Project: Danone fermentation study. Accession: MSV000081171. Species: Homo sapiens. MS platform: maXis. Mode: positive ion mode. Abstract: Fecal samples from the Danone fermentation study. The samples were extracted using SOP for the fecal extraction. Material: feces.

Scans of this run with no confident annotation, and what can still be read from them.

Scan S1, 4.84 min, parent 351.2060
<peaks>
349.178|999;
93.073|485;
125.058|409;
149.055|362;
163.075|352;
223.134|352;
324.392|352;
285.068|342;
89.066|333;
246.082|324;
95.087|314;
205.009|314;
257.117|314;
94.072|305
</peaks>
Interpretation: Not annotated.

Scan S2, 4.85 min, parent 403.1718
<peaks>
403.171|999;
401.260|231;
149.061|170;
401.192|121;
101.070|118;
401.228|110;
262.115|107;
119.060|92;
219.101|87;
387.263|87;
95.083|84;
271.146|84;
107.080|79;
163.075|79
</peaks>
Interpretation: Small ions: 119.060 C7H7N2+.

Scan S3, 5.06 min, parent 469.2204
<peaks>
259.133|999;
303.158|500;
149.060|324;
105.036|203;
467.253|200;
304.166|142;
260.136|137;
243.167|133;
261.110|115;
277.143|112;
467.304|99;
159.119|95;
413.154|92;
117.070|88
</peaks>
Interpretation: Small ions: 117.070 C9H9+.

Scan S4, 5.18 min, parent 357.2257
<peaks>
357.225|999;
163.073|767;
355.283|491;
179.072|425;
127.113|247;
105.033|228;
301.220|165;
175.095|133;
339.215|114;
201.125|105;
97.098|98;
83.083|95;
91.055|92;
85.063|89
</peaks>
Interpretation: Neutral losses: H2O to 339.215.

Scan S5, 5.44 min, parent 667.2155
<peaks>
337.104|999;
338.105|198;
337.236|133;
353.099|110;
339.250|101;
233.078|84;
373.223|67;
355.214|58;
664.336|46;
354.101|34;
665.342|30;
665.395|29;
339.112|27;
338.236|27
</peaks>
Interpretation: Candidate ion formulas, none certain: C24H40N2NaO18+, score 0.08.

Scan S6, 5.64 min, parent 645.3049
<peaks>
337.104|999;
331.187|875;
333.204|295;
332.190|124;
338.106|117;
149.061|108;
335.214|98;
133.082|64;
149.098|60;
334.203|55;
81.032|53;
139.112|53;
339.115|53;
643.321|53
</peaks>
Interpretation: Candidate ion formulas, none certain: C34H44F3N4O3S+, score 0.09.

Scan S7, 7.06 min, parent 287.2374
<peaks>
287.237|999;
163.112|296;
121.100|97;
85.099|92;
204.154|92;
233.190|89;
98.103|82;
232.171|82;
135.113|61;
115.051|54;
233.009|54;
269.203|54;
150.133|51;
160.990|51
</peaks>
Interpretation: Composition C20H31O+; not identified further. This scan alone may not settle the call.

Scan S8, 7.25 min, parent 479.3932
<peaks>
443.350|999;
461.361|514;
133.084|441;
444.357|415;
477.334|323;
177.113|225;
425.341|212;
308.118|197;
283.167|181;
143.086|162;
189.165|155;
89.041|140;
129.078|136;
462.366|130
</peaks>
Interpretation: Best ion formula, uncertain: C26H55O7+. This ion alone may not settle the call. Some main peaks are unassigned, so the spectrum may be mixed.

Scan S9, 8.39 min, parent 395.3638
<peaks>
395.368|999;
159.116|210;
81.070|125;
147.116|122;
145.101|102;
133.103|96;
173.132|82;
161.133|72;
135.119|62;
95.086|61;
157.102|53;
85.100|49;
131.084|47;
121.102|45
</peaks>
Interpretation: Small ions: 173.132 C13H17+, 159.116 C12H15+, 145.101 C11H13+, 95.086 C7H11+, 81.070 C6H9+.

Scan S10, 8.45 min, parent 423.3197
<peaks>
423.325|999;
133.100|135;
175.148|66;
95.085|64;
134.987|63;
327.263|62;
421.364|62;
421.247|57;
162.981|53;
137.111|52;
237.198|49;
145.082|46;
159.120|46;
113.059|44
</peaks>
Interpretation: Small ions: 113.059 C6H9O2+, 95.085 C7H11+.

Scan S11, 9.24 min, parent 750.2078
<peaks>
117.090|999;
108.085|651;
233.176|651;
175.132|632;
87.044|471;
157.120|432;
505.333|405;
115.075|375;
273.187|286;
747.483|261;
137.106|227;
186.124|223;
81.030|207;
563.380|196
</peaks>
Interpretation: Small ions: 115.075 C6H11O2+, 87.044 C4H7O2+.

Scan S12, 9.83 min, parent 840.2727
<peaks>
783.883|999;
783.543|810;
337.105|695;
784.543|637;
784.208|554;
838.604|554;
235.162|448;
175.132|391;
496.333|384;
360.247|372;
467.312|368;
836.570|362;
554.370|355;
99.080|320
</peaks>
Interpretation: Neutral losses: C4H8 to 784.208. Small ions: 99.080 C6H11O+.

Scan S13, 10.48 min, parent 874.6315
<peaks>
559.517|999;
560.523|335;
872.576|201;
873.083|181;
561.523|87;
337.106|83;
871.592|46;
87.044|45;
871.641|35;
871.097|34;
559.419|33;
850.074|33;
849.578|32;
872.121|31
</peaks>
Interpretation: Assigned ions: 337.106 C20H17O5+, 87.044 C4H7O2+. Best ion formula, uncertain: C51H89NO8P+. (p = 0.58)

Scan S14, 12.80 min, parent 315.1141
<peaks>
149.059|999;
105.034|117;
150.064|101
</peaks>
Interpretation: Candidate ion formulas, none certain: C19H20ClO2+, score 0.37; C18H20O3P+, score 0.10.
